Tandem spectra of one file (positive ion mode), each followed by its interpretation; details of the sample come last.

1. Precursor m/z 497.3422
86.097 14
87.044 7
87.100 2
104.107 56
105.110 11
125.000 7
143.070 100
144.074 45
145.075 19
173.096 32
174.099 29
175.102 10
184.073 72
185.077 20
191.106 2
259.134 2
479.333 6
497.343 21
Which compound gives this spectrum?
Ion formula C24H51NO7P+; adduct and structure open. What was isolated is the M+1 isotope of that ion. (p = 0.98). tR 5.0 min.

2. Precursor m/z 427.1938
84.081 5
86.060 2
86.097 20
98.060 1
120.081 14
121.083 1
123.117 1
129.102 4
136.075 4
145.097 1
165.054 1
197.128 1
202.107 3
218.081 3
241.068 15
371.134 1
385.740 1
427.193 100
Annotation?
Candidate ion formulas, none certain: C17H27N6O7+ (score 0.16, explains 91%). Small ions: 145.097 C6H13N2O2+, 123.117 C9H15+, 120.081 C8H10N+, 98.060 C5H8NO+, 86.097 C5H12N+, 86.060 C4H8NO+, 84.081 C5H10N+. Possible markers: 120.081 (phenylalanine immonium), 86.097 (leucine or isoleucine immonium), 84.081 (lysine or pipecolate immonium). tR 2.9 min.

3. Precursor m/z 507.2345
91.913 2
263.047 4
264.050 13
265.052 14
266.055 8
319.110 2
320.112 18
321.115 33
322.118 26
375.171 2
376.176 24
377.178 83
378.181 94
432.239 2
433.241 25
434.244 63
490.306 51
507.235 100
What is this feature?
Ion formula probably C28H36NaO7+. This ion alone may not settle the call. tR 5.9 min.

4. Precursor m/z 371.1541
88.076 4 C4H10NO+
96.044 3
96.081 4
122.060 3
124.076 10 C7H10NO+
125.084 5
133.088 3
136.076 3
137.084 3
154.078 18 C12H10+•
164.107 4 C10H14NO+
165.079 100 C9H11NO2+•
168.102 15 C9H14NO2+
192.113 20 C10H14N3O+
216.946 6
274.964 3
276.982 4
371.152 28 C19H23N4O2S+ precursor
What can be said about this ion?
Ion formula probably C19H23N4O2S+. This scan alone may not settle the call. (p = 0.78). tR 3.3 min.
Possible structures (probability): CCN(CCO)c1ccc(N=Nc2sc3cc(OC)ccc3[n+]2C)cc1 as [M]+: 0.30 | CCOc1ccc2nc(N=Nc3ccc(N(CC)CCO)cc3)sc2c1 as [M+H]+: 0.03 | other: 0.67

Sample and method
Species: Homo sapiens
MS platform: Q Exactive
Study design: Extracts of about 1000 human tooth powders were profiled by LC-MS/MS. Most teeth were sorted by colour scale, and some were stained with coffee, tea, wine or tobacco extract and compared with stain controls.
Material: tooth powder
Extract: methanol-water (1:1)
Clinical group: no disease reported
Method: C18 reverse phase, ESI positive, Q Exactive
Study: phase2 1000 teeth
